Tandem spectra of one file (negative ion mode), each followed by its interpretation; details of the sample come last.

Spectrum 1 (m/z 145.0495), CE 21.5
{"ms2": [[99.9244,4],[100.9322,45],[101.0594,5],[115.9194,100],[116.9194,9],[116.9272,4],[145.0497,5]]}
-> Likely inorganic or metal-containing ion. The spectrum may be mixed. Observed at 15.0 min.

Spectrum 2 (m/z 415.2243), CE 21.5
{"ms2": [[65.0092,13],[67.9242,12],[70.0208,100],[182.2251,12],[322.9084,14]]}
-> Tentative composition C23H31N2O5-. A better scan would help confirm this. Some main peaks are unassigned, so the spectrum may be mixed. Observed at 15.0 min.

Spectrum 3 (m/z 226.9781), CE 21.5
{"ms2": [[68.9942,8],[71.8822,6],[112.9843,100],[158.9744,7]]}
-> Likely inorganic or metal-containing ion. A better scan would help confirm this. Observed at 15.0 min.

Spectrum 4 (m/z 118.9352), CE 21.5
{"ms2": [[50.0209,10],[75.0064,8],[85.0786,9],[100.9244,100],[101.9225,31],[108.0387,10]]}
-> Likely inorganic or metal-containing ion. The spectrum may be mixed. Observed at 15.0 min.

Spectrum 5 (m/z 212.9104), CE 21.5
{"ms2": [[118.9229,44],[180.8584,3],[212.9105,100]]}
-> Likely inorganic or metal-containing ion. Observed at 15.0 min.

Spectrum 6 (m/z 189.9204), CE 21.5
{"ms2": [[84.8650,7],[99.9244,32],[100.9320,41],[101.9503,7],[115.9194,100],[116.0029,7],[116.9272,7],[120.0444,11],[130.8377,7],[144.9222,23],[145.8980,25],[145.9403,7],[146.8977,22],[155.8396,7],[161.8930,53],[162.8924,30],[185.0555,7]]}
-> Likely inorganic or metal-containing ion. Observed at 15.0 min.

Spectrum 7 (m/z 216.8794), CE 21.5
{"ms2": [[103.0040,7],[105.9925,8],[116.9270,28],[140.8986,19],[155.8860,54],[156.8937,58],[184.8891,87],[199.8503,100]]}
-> Likely inorganic or metal-containing ion. The spectrum may be mixed. Observed at 15.0 min.

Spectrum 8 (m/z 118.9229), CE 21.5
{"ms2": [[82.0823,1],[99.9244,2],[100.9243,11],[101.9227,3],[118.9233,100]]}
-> Likely inorganic or metal-containing ion. The spectrum may be mixed. Observed at 15.0 min.

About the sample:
Organism or sample type: Solanum lycopersicum
Instrument: Thermo Q Exactive Plus Orbitrap
Preparation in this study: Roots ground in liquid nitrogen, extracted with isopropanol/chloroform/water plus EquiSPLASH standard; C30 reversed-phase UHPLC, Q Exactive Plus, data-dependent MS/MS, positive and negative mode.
Material: roots
Strain: Moneymaker
Treatment: control (no waterlogging)
Extract: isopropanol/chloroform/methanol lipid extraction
Method: C30 reversed phase, negative mode
Title: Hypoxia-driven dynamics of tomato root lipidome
